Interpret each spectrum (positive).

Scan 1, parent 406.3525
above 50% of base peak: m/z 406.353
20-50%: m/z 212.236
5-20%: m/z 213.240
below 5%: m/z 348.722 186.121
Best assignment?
Likely formula C22H47NO5 ([M+H]+, ion C22H48NO5+). A better scan would help confirm this. Estimated probability 0.84. RT = 297 s.
Candidates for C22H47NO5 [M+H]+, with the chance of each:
CCCCCCCCCCCCNCCOCCOCCOCCOCCO (in silico), p=0.19
not listed, p=0.81
Fragment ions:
406.353: C22H48NO5+ (precursor)
212.236: C14H30N+

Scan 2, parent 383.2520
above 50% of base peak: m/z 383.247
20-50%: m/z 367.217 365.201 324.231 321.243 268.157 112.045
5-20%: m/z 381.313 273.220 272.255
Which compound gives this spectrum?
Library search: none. No confident formula. RT = 293 s

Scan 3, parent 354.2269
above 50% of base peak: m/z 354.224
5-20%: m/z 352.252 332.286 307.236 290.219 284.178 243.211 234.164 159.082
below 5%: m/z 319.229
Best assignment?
The ion is C17H33NNaO5+. This ion alone may not settle the call. RT = 298 s

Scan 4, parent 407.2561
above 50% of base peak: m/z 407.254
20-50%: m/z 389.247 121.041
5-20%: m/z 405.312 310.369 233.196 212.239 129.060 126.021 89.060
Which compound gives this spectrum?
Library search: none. Formula candidates: C22H35N2O5+ (score 0.14, explains 58%). Mass differences fit H2O to 389.247. By mass alone: 89.060 C4H9O2+. RT = 295 s

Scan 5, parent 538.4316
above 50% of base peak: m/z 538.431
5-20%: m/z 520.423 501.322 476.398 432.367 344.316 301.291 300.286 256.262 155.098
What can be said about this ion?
Tentatively CCCCCCCCCCCCN(CCOCCOCCOCCO)CCOCCOCCOCCO or a related isomer (C28H59NO8, [M+H]+). A better scan would help confirm this. Estimated probability 0.69. RT = 293 s.
Candidates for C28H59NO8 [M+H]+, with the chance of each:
CCCCCCCCCCCCN(CCOCCOCCOCCO)CCOCCOCCOCCO, p=0.69
not listed, p=0.31
Fragment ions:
538.431: C28H60NO8+ (precursor)
520.423: C28H58NO7+ (H2O lost)
476.398: C26H54NO6+ (C2H6O2 lost)
432.367: C24H50NO5+
344.316: C20H42NO3+
300.286: C18H38NO2+
256.262: C16H34NO+

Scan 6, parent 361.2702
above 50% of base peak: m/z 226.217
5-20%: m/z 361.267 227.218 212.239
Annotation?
Likely formula C18H36N2O5 ([M+H]+, ion C18H37N2O5+). Estimated probability 0.72. RT = 296 s.
Candidates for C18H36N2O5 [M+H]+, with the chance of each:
CCCCCCCCCCCC(=O)NCCN(CC(=O)O)C(O)CO, p=0.45
CCCCCCCCCCCC(=O)NCC[N+]([O-])(CCO)CC(=O)O (in silico), p=0.04
not listed, p=0.51
Fragment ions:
361.267: C18H37N2O5+ (precursor)
226.217: C14H28NO+
212.239: C14H30N+

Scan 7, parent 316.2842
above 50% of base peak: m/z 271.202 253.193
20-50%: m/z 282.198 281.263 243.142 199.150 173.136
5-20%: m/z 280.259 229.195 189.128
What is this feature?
Tentative composition C18H38NO3+. A better scan would help confirm this. Some main peaks are unassigned, so the spectrum may be mixed. RT = 295 s

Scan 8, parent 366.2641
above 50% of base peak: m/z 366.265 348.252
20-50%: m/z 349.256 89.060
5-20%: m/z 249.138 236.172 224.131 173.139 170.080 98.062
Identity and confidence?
Tentative composition C21H36NO4+. Estimated probability 0.59. RT = 300 s.
Fragment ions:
366.265: C21H36NO4+ (precursor)
348.252: C21H34NO3+ (H2O lost)
170.080: C8H12NO3+

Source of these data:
Organism: Homo sapiens
Instrument: maXis
Preparation in this study: Skin swab extracts analysed by LC-MS/MS on a maXis qTOF instrument.
Material: skin swab extract
Title: skin swabs
Repository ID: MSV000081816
